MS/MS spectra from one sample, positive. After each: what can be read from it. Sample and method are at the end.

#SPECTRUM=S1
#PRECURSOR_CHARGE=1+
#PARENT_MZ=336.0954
(75.0443 40) (C3H7O2+)
(81.0337 9) (C5H5O+)
(85.0286 10) (C4H5O2+)
(93.0547 100) (C3H9O3+)
(109.0284 28) (C6H5O2+)
(110.0362 12) (C6H6O2+•)
(127.0390 25) (C6H7O3+)
(191.0008 40) (C6H7O5S+)
(209.0116 17) (C6H9O6S+)
(265.0377 9) (C9H13O7S+ loss of H9NO3)
$$$$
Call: [M+NH4]+ of C9H18O10S; a weak lead is O=S(=O)(O)CC1OC(OCC(O)CO)C(O)C(O)C1O or something close to it. (p = 0.68). RT 307 s.
Chance of each structure for C9H18O10S [M+NH4]+: O=S(=O)(O)CC1OC(OCC(O)CO)C(O)C(O)C1O, p=0.68; O=S(=O)(O)CC1OC(OC(CO)CO)C(O)C(O)C1O, p=0.09; none of these, p=0.23

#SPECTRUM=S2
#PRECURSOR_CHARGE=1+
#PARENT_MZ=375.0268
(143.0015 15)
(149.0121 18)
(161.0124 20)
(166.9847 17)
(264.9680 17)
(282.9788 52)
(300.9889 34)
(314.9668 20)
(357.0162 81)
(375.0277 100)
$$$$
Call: Likely metal adduct ion. (p = 0.81). RT 308 s.

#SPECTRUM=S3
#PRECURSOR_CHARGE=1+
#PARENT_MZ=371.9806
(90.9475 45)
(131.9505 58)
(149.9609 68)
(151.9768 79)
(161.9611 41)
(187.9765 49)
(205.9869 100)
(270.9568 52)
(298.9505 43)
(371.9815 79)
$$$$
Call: Likely inorganic or metal-containing ion. (p = 0.80). RT 309 s.

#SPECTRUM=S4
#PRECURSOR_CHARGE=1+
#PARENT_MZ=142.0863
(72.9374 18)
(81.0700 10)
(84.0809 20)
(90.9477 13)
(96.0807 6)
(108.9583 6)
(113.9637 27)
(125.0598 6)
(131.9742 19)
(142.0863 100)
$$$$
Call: Tentative composition C7H12NO2+. RT 310 s.

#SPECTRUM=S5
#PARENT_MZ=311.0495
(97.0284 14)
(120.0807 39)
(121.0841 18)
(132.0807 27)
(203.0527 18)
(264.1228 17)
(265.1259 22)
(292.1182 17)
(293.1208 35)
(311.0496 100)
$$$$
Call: Low-mass fragments fit 97.0284 C5H5O2+. RT 312 s.

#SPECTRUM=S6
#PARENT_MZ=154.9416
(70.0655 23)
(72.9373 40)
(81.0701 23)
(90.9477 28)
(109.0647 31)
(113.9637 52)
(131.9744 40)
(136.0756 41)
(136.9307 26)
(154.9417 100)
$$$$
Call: Mass differences fit H2O to 136.9307. RT 315 s.

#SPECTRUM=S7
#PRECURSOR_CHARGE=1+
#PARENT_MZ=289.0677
(81.0335 6) (C5H5O+)
(98.9842 100) (H4O4P+)
(109.0283 4)
(116.9946 2)
(127.0155 50) (C2H8O4P+)
(226.9544 3)
(289.0682 11) (C8H18O9P+ (precursor))
$$$$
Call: Ion C8H18O9P+, likely [M+H]+ of C8H17O9P; structure open. (p = 0.77). RT 317 s.
Chance of each structure for C8H17O9P [M+H]+: ethyl (2,3,4,5,6-pentahydroxycyclohexyl) hydrogen phosphate, CCOP(=O)(O)OC1C(O)C(O)C(O)C(O)C1O, p=0.46; none of these, p=0.54

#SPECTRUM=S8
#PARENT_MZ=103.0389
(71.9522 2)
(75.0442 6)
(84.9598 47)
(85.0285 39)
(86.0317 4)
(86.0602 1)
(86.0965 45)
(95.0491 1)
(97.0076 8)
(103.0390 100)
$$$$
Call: Mass differences fit H2O to 85.0285, CO to 75.0442. Low-mass fragments fit 85.0285 C4H5O2+, 75.0442 C3H7O2+. RT 320 s.

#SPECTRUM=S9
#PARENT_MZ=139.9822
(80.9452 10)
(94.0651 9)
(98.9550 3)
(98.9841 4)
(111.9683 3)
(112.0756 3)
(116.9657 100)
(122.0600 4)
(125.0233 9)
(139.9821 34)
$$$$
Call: Likely inorganic or metal-containing ion. (p = 0.80). RT 320 s.

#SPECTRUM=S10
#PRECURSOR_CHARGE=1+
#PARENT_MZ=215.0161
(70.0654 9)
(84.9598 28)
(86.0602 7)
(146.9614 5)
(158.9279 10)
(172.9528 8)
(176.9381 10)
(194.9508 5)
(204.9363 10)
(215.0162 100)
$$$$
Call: Likely inorganic or metal-containing ion. (p = 0.80). RT 321 s.

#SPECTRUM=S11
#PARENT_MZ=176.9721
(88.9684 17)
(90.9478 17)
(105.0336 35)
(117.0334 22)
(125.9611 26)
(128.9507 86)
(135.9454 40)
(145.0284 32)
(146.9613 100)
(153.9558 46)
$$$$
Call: Likely inorganic or metal-containing ion. (p = 0.80). RT 321 s.

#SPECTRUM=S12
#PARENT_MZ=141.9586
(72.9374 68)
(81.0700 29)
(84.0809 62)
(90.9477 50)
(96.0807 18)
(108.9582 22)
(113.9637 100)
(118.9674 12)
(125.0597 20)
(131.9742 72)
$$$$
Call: Likely inorganic or metal-containing ion. (p = 0.80). RT 322 s.

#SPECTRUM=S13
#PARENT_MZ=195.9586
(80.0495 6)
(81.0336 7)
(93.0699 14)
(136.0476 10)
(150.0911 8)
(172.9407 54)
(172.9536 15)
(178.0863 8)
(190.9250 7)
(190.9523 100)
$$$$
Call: No confident match or formula. RT 323 s.

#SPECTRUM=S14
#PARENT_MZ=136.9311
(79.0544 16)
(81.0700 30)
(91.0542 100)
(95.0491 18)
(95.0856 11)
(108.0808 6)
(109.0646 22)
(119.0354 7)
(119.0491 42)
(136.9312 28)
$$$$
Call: Unknown. RT 323 s.

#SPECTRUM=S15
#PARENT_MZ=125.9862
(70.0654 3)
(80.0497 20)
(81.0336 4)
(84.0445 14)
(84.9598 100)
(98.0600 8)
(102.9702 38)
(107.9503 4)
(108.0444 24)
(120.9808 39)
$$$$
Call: Likely calcium adduct ion: CaC3H4NO2+. (p = 0.65). RT 324 s.

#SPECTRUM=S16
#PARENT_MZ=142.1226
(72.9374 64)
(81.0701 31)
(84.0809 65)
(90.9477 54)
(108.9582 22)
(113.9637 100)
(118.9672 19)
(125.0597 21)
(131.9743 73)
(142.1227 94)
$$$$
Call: Ion C8H16NO+, likely [M+H]+ of C8H15NO; structure open. RT 325 s.

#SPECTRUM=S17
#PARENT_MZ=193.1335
(72.0810 20) (C4H10N+)
(84.9598 2)
(95.0490 4) (C6H7O+ loss of C5H10N2)
(105.0335 100) (C7H5O+ loss of C4H12N2)
(134.0598 6) (C8H8NO+ loss of C3H9N)
(148.0758 4)
(176.1071 78) (C11H14NO+ loss of NH3)
(187.9267 4)
(188.9241 4)
(193.1336 16) (C11H17N2O+ (precursor))
$$$$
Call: Tentatively Aminobutyl benzamide, NCCCCNC(=O)c1ccccc1 (C11H16N2O, [M+H]+). (p = 0.68). RT 325 s.
Chance of each structure for C11H16N2O [M+H]+: Aminobutyl benzamide, NCCCCNC(=O)c1ccccc1, p=0.68; none of these, p=0.32

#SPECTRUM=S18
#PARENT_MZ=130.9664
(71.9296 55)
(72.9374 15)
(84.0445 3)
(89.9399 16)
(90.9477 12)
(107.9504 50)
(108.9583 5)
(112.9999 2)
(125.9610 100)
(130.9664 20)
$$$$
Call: Likely inorganic or metal-containing ion. (p = 0.80). RT 327 s.

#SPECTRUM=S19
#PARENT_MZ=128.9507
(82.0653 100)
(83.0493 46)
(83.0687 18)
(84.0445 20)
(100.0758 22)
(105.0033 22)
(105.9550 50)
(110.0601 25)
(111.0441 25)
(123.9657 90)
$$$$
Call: Unknown. RT 327 s.

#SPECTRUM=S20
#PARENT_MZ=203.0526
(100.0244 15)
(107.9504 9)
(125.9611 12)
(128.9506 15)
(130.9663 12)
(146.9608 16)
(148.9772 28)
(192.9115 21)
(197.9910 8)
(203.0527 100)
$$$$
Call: Tentative composition C6H12NaO6+. May be an in-source fragment. Much of the strong signal is not assigned to this ion. RT 327 s.

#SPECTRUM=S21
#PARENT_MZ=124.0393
(80.0497 6) (C5H6N+ loss of CO2)
(81.0700 1)
(82.0654 1)
(94.0287 1) (C5H4NO+ loss of CH2O)
(96.0443 10) (C5H6NO+ loss of CO)
(96.0808 3)
(97.0073 1)
(112.0393 5)
(118.9630 1)
(124.0393 100) (C6H6NO2+ (precursor))
$$$$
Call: Ion C6H6NO2+, likely [M+H]+ of C6H5NO2; structure open. (p = 0.78). RT 328 s.

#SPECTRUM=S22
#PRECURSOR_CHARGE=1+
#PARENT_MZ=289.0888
(98.9842 5)
(157.0473 75) (C5H10NaO4+)
(203.9389 2)
(226.9548 4)
(243.0474 100) (C8H12NaO7+ loss of C2H6O)
(265.8936 4)
(289.0894 22) (C10H18NaO8+ (precursor))
$$$$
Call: Ion C10H18NaO8+, likely [M+Na]+ of C10H18O8; structure open. Likely class: Organooxygen compounds. (p = 0.78). RT 328 s.

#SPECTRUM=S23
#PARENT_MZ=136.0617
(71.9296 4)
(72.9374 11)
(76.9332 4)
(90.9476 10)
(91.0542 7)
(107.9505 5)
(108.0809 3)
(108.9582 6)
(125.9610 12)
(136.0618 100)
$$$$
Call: Tentative composition C5H6N5+. RT 329 s.

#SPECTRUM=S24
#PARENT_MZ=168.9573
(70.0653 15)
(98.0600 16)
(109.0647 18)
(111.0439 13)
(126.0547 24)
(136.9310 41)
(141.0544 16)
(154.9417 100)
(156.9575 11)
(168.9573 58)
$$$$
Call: Likely metal adduct ion. A better scan would help confirm this. (p = 0.82). RT 329 s.

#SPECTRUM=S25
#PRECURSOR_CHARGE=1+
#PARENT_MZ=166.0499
(95.0491 9) (C6H7O+ loss of C2HNO2)
(108.0445 6) (C6H6NO+ loss of C2H2O2)
(110.0601 10) (C6H8NO+ loss of C2O2)
(120.0808 16)
(122.0600 5) (C7H8NO+ loss of CO2)
(123.0443 4) (C7H7O2+ loss of HNCO)
(138.0550 5) (C7H8NO2+ loss of CO)
(142.9667 3)
(151.0266 6) (C7H5NO3+•)
(166.0500 100) (C8H8NO3+ (precursor))
$$$$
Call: Ion C8H8NO3+, likely [M+H]+ of C8H7NO3; structure open. (p = 0.88). RT 330 s.
Chance of each structure for C8H7NO3 [M+H]+: Coixol, COc1ccc2nc(O)oc2c1, p=0.46; 5-methoxy-3H-1,3-benzoxazol-2-one, COc1ccc2oc(=O)[nH]c2c1, p=0.11; none of these, p=0.43

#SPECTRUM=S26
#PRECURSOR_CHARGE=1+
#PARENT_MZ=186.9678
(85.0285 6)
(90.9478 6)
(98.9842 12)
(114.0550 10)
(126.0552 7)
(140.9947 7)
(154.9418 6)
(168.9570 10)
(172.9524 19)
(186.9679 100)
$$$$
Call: Likely inorganic or metal-containing ion. (p = 0.80). RT 331 s.

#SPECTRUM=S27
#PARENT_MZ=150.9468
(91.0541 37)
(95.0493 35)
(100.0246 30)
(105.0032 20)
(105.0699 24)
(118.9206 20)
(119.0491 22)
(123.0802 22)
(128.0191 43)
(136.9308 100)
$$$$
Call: Mass differences fit CH4O to 118.9206. RT 332 s.

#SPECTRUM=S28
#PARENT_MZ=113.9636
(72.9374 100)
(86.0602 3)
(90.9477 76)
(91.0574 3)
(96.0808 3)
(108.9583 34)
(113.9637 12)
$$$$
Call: Likely iron adduct ion: FeC2H4NO+. (p = 0.97). RT 333 s.

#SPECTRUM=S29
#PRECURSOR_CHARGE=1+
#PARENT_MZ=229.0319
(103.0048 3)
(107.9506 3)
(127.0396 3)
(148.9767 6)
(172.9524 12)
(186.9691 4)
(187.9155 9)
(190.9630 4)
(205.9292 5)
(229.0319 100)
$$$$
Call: Likely inorganic or metal-containing ion. (p = 0.65). RT 333 s.

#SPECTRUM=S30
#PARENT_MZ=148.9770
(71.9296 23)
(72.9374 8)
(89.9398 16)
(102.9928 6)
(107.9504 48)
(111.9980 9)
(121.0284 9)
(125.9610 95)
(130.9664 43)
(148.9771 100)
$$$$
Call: Likely iron adduct ion: FeC2H7NO3+. (p = 0.97). RT 337 s.

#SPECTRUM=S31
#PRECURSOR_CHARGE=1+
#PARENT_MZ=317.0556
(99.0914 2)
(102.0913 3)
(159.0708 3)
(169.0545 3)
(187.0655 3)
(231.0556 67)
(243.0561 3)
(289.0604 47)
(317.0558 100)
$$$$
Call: Mass differences fit CO to 289.0604, C3H2O3 to 231.0556. Tentative formulas, best first: C10H13N4O6S+ (score 0.19, explains 90%). RT 337 s.

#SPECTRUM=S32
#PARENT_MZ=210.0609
(111.0020 10)
(129.0182 100) (C5H5O4+ loss of CH7NO3)
(139.0026 24)
(147.0287 37) (C5H7O5+ loss of CH5NO2)
(151.0389 9)
(157.0132 43) (C6H5O5+ loss of 2 H2O + NH3)
(186.9677 27)
(191.9968 8)
(192.1025 17)
(204.9779 11)
$$$$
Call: [M+NH4]+ of C6H8O7, probably Citric acid, O=C(O)CC(O)(CC(=O)O)C(=O)O. (p = 0.85). RT 338 s.
Chance of each structure for C6H8O7 [M+NH4]+: Citric acid, O=C(O)CC(O)(CC(=O)O)C(=O)O, p=0.85; none of these, p=0.15

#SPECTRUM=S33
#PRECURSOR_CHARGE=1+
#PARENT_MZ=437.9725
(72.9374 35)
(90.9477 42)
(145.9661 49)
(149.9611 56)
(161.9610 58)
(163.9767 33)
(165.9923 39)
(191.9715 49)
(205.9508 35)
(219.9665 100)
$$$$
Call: Likely inorganic or metal-containing ion. (p = 0.80). RT 340 s.

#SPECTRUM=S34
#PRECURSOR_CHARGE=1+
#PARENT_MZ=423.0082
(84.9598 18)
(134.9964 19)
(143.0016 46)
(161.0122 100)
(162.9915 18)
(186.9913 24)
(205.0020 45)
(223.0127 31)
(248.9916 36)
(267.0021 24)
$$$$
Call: Likely metal adduct ion. (p = 0.62). RT 340 s.

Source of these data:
Source: Solanum lycopersicum
MS platform: Q Exactive
Study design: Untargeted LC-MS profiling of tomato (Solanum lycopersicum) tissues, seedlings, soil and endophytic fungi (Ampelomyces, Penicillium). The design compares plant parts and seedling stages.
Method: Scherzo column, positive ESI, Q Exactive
Extract: methanol-water (1:1)
Material: Stem
Data set: Tomato Endophyte Positive Mode
Keywords: Tomato, Endophyte
Accession: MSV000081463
